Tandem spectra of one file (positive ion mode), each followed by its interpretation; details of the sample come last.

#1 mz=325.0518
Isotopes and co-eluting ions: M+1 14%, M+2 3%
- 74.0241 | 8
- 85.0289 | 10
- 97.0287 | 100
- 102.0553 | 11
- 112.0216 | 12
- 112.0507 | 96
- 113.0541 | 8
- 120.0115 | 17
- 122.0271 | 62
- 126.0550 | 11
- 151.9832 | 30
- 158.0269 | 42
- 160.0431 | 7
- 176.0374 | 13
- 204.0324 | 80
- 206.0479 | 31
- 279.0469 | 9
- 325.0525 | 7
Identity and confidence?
Ion C10H17N2O6S2+, likely [M+H]+ of C10H16N2O6S2; structure open. Class: Carboxylic acids and derivatives. Confidence 0.84. tR 1.8 min. Collision energy 30.
Peak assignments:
74.0241 C2H4NO2+
85.0289 C4H5O2+
97.0287 C5H5O2+
102.0553 C4H8NO2+
112.0216 C5H6NS+
120.0115 C3H6NO2S+
122.0271 C3H8NO2S+
126.0550 C6H8NO2+
151.9832 C3H6NO2S2+
158.0269 C6H8NO2S+
160.0431 C6H10NO2S+
176.0374 C6H10NO3S+
204.0324 C7H10NO4S+
206.0479 C7H12NO4S+
279.0469 C9H15N2O4S2+ (CH2O2 lost)
325.0525 C10H17N2O6S2+ precursor

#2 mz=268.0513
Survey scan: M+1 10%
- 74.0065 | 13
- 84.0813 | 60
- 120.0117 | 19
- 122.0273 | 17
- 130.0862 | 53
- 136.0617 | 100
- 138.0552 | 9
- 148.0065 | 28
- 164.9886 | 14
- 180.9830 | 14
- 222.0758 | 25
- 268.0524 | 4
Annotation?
Ion formula C9H15KN3O2S+; adduct and structure open. This ion alone may not settle the call. Confidence 0.97. tR 1.8 min. Collision energy 30.
Peak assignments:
74.0065 C2H4NS+
84.0813 C5H10N+
120.0117 C3H6NO2S+
122.0273 C3H8NO2S+
130.0862 C6H12NO2+
138.0552 C7H8NO2+
164.9886 C5H6KN2S+
180.9830 C5H6KN2OS+ (C4H9NO lost)
268.0524 C9H15KN3O2S+ precursor

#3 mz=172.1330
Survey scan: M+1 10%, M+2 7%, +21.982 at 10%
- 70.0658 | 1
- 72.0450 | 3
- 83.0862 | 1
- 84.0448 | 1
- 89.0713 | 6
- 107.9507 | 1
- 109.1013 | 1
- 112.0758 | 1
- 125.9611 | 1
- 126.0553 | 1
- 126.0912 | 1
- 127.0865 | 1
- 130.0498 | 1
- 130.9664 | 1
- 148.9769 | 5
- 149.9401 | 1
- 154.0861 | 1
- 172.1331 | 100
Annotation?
Ion C9H18NO2+, likely [M+H]+ of C9H17NO2; structure open. tR 1.9 min. Collision energy 30.

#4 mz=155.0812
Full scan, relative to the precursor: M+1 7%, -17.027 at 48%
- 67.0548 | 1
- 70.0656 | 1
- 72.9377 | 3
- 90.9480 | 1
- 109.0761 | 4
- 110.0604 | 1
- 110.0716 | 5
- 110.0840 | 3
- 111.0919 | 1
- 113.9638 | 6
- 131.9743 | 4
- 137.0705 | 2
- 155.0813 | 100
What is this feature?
Ion formula C7H11N2O2+; adduct and structure open. tR 1.8 min. Collision energy 30.

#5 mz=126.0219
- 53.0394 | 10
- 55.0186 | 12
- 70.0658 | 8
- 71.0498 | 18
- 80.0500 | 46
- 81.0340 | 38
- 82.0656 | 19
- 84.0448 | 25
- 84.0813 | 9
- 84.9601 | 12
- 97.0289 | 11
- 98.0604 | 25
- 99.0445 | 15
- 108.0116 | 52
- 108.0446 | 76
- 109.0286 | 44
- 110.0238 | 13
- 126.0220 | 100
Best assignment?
Best ion formula, uncertain: C2H8NO3S+. Some main peaks are unassigned, so the spectrum may be mixed. The spectrum may be mixed. tR 1.9 min. Collision energy 30.

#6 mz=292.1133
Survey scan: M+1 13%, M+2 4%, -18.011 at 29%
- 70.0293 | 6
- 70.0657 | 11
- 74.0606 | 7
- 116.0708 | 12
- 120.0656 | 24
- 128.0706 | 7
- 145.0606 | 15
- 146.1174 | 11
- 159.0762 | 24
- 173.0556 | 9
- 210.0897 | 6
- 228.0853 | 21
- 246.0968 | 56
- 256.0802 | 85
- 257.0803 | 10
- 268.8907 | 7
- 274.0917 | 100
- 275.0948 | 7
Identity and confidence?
Ion formula C10H18N3O7+; adduct and structure open. This scan alone may not settle the call. tR 1.8 min. Collision energy 30.

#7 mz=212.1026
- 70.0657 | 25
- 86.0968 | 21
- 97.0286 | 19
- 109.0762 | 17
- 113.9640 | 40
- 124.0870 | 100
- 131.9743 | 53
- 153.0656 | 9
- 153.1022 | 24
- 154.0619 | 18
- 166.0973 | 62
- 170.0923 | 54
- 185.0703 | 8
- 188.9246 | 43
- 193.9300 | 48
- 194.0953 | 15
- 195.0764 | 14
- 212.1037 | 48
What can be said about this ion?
Ion C9H14N3O3+, likely [M+H]+ of C9H13N3O3; structure open. Class: Carboxylic acids and derivatives. Confidence 0.77. The spectrum may be mixed. tR 1.9 min. Collision energy 30.
Structure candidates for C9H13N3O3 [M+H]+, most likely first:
N-Acetyl-1-methyl-histidine, CC(=O)NC(Cc1cn(C)cn1)C(=O)O, p=0.38
something else, p=0.62
Peak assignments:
70.0657 C4H8N+
86.0968 C5H12N+
97.0286 C5H5O2+
109.0762 C6H9N2+
124.0870 C6H10N3+ (C3H4O3 lost)
153.0656 C7H9N2O2+ (C2H5NO lost)
153.1022 C8H13N2O+ (CHNO2 lost)
154.0619 C6H8N3O2+ (C3H6O lost)
166.0973 C8H12N3O+ (CH2O2 lost)
170.0923 C7H12N3O2+ (C2H2O lost)
195.0764 C9H11N2O3+ (NH3 lost)
212.1037 C9H14N3O3+ precursor

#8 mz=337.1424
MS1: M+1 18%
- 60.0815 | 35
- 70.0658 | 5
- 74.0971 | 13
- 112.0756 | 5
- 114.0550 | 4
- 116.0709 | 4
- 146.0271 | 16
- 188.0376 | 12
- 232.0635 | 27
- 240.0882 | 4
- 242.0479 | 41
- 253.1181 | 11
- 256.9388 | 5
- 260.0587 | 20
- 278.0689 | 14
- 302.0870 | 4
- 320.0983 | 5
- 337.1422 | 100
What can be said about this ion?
Mass differences fit C3H9N to 278.0689. Low-mass fragments fit 116.0709 C5H10NO2+, 114.0550 C5H8NO2+, 112.0756 C6H10NO+, 74.0971 C4H12N+, 70.0658 C4H8N+. tR 1.9 min. Collision energy 30.

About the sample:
Source: Mus musculus
Mass spectrometer: Thermo Q Exactive Orbitrap
Study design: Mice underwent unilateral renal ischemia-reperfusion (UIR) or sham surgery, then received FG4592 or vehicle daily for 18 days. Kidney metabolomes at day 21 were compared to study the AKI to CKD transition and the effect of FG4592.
Strain: C57BL/6
Treatment: unilateral ischemia-reperfusion (UIR)
Time: day 21 after surgery
Method: positive mode
Material: kidney
Title: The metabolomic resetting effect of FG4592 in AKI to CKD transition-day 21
